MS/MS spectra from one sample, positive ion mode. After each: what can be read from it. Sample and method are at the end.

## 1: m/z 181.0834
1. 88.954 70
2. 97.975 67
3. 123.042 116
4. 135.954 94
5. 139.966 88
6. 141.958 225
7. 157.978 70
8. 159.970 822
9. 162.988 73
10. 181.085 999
Reads as inorganic or metal-containing ion. This scan alone may not settle the call. (p = 0.78). Retention time: 17 s.

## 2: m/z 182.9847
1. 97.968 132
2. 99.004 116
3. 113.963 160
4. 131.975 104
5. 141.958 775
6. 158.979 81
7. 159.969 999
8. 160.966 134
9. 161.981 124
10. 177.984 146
Reads as inorganic or metal-containing ion. (p = 0.80). Retention time: 20 s.

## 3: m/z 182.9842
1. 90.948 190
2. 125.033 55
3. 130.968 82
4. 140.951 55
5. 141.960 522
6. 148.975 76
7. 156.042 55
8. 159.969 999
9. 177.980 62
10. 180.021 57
Reads as inorganic or metal-containing ion. (p = 0.80). Retention time: 47 s.

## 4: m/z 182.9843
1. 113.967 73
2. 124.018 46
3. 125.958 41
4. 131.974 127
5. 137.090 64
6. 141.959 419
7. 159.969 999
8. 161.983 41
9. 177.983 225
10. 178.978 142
Reads as inorganic or metal-containing ion. (p = 0.80). Retention time: 53 s.

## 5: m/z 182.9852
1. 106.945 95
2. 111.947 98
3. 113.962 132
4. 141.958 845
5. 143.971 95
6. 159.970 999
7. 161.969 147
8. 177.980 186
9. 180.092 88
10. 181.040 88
Reads as inorganic or metal-containing ion. (p = 0.80). Retention time: 54 s.

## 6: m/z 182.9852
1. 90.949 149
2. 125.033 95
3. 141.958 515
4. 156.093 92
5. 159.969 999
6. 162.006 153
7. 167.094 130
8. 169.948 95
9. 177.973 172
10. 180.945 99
Reads as inorganic or metal-containing ion. This scan alone may not settle the call. (p = 0.78). Retention time: 84 s.

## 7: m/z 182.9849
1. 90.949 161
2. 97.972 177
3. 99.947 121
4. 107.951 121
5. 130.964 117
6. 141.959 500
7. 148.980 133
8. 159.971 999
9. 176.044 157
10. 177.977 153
Reads as inorganic or metal-containing ion. This scan alone may not settle the call. (p = 0.78). Retention time: 87 s.

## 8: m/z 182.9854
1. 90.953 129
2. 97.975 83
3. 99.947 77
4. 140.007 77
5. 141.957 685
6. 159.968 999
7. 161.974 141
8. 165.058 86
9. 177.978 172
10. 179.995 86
Reads as inorganic or metal-containing ion. (p = 0.80). Retention time: 88 s.

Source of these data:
Instrument: maXis 4G
Sample metadata: run type: blank
Title: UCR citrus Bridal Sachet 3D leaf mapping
